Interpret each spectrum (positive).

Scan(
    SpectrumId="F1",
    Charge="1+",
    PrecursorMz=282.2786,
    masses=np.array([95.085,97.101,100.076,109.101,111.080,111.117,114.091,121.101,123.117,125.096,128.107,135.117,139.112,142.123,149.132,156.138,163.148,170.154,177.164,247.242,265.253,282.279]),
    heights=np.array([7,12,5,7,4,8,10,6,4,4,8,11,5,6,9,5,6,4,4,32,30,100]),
    ion=["C7H11+","C7H13+","C5H10NO+","C8H13+","C7H11O+","C8H15+","C6H12NO+","C9H13+","C9H15+","C8H13O+","C7H14NO+","C10H15+","C9H15O+","C8H16NO+","C11H17+","C9H18NO+","","C10H20NO+","","C18H31+ loss of H2O + NH3","C18H33O+ loss of NH3","precursor"]
)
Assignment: A weak lead: FA 18:1 amide, C18H35NO, [M+H]+. Elutes at 9.5 min.

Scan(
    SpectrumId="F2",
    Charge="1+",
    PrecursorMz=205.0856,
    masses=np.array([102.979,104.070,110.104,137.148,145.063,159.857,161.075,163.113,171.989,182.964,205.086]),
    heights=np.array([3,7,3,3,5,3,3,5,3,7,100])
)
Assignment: Ion formula probably C12H13O3+. A better scan would help confirm this. Elutes at 9.2 min.

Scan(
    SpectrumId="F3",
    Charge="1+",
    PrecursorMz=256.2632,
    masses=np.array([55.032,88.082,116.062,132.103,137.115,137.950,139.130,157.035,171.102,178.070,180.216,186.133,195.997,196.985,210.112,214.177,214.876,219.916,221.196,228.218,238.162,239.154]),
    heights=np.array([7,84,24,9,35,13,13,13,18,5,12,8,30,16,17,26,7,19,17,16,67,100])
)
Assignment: Ion formula probably C16H34NO+. A better scan would help confirm this. Some main peaks are unassigned, so the spectrum may be mixed. Elutes at 9.2 min.

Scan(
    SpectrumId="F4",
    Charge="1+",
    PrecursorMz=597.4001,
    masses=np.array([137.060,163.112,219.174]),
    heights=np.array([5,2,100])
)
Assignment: Ranked ion formulas (unconfirmed): C34H53N4O5+ 0.17; C33H57O9+ 0.09. Elutes at 9.1 min.

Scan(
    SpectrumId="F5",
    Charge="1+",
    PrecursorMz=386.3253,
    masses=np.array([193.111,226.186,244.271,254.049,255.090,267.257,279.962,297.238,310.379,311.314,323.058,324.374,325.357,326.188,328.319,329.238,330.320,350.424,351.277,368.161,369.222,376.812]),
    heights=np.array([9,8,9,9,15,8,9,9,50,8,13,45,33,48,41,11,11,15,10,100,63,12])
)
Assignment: Ion formula probably C22H44NO4+. Some main peaks are unassigned, so the spectrum may be mixed. Elutes at 9.9 min.

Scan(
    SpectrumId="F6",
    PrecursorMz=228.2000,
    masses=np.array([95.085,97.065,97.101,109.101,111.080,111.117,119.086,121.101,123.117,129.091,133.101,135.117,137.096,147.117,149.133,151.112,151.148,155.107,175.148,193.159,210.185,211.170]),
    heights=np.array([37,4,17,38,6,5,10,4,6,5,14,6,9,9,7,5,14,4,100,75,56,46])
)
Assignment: Unknown. Elutes at 9.7 min.

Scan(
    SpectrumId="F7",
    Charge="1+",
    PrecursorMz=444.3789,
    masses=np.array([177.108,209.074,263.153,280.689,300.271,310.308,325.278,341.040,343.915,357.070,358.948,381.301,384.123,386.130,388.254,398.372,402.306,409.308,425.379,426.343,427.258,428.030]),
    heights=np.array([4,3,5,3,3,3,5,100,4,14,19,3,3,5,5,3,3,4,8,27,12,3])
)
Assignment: Reads as siloxane background ion. A better scan would help confirm this. Elutes at 10.2 min.

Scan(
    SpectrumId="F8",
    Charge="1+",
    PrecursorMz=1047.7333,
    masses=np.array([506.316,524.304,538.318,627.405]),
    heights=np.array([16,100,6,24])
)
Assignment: Ion formula probably C52H109N2O14P2+. A better scan would help confirm this. Some main peaks are unassigned, so the spectrum may be mixed. Elutes at 9.1 min.

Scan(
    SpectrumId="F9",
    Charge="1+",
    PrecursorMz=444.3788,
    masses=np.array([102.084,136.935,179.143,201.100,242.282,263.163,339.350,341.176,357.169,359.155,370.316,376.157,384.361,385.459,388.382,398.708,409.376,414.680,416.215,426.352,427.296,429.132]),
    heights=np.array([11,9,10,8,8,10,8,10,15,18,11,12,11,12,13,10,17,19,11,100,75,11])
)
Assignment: Ion formula probably C24H50N3O4+. A better scan would help confirm this. Some main peaks are unassigned, so the spectrum may be mixed. Elutes at 9.7 min.

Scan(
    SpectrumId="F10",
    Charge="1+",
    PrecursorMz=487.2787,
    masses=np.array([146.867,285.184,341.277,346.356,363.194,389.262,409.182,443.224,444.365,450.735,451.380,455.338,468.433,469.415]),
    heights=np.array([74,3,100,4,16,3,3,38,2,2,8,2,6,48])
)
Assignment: Ion formula probably C23H45NaO7P+. A better scan would help confirm this. Elutes at 9.1 min.

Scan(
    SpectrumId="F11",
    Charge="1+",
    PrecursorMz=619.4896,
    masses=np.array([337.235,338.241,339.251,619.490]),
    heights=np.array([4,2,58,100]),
    ion=["C18H34NaO4+","","C18H36NaO4+","precursor"]
)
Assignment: Ion formula probably C36H68NaO6+. A better scan would help confirm this. Elutes at 9.0 min.

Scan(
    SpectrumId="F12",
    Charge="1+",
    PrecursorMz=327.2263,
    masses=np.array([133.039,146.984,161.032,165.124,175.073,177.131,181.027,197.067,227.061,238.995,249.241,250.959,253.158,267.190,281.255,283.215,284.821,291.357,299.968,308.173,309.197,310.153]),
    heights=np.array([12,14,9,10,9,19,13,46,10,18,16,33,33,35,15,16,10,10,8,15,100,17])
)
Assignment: By mass alone: 165.124 C6H17N2O3+. Elutes at 9.0 min.

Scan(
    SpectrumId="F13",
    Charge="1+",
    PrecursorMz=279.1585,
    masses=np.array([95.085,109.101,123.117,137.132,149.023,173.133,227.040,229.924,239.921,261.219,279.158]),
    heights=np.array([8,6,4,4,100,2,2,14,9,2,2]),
    ion=["C7H11+","C8H13+","C9H15+","","C8H5O3+","","","","","","precursor"]
)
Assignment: Likely formula C16H22O4 ([M+H]+, ion C16H23O4+). Elutes at 10.2 min.
Possible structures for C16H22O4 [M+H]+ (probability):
Dibutyl phthalate, CCCCOC(=O)c1ccccc1C(=O)OCCCC (0.30)
Diisobutyl phthalate, CC(C)COC(=O)c1ccccc1C(=O)OCC(C)C (0.07)
MEHP, CCCCC(CC)COC(=O)c1ccccc1C(=O)O (0.05)
other (0.58)

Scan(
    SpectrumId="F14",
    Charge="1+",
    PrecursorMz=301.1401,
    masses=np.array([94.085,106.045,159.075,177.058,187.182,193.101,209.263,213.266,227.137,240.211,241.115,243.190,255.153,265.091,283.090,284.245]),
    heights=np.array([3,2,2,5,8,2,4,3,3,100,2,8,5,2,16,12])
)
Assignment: Ion formula probably C16H22NaO4+. A better scan would help confirm this. Some main peaks are unassigned, so the spectrum may be mixed. Elutes at 10.0 min.

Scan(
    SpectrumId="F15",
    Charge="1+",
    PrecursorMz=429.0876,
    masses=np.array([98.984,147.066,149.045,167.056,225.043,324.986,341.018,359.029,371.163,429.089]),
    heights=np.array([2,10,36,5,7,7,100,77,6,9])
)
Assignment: Reads as siloxane background ion. Elutes at 10.3 min.

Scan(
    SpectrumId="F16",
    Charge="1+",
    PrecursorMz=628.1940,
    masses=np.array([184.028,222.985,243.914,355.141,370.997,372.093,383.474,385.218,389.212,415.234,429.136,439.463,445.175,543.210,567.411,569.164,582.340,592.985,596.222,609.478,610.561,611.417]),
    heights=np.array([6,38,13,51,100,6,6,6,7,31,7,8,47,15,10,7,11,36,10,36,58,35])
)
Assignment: Reads as siloxane background ion. A better scan would help confirm this. Elutes at 10.2 min.

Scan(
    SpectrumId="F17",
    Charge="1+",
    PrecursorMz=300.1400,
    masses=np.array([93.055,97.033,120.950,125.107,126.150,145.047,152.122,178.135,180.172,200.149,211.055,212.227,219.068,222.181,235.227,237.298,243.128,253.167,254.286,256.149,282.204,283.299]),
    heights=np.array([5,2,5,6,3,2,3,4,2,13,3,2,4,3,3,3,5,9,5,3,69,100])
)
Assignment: By mass alone: 93.055 C3H9O3+. Elutes at 8.8 min.

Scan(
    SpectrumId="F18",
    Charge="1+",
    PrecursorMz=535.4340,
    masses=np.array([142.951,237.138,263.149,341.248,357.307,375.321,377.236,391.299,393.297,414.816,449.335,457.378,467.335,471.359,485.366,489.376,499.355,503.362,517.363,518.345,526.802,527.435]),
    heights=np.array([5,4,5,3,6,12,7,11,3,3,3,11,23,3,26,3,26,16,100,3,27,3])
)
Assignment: Ion formula probably C33H59O5+. A better scan would help confirm this. Some main peaks are unassigned, so the spectrum may be mixed. Elutes at 9.0 min.

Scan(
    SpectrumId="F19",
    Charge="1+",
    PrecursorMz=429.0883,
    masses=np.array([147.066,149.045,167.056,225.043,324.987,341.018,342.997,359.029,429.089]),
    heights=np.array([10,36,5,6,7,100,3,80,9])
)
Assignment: Reads as siloxane background ion. Elutes at 9.3 min.

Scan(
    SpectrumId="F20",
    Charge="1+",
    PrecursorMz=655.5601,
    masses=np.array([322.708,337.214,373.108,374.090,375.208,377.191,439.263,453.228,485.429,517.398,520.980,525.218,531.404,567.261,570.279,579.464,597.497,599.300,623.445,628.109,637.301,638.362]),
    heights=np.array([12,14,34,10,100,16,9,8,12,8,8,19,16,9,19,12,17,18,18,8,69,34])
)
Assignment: Ion formula probably C38H75N2O6+. A better scan would help confirm this. Some main peaks are unassigned, so the spectrum may be mixed. Elutes at 8.9 min.

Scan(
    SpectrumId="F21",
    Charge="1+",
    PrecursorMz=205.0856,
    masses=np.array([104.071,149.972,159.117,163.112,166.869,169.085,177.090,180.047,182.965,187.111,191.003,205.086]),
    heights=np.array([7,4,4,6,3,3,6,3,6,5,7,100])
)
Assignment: Ion formula probably C12H13O3+. A better scan would help confirm this. Elutes at 10.1 min.

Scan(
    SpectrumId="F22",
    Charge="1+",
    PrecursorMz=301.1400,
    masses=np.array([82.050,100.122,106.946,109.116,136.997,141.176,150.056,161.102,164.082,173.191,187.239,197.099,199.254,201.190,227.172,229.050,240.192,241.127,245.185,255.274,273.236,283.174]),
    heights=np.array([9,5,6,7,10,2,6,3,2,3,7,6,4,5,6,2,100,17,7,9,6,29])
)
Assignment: Ion formula probably C16H22NaO4+. A better scan would help confirm this. Some main peaks are unassigned, so the spectrum may be mixed. Elutes at 9.4 min.

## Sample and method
Sample origin: Homo sapiens
Acquired on: LTQ Velos ETD
Method: LC-MS/MS lipidomics, positive mode
Material: blood plasma
Clinical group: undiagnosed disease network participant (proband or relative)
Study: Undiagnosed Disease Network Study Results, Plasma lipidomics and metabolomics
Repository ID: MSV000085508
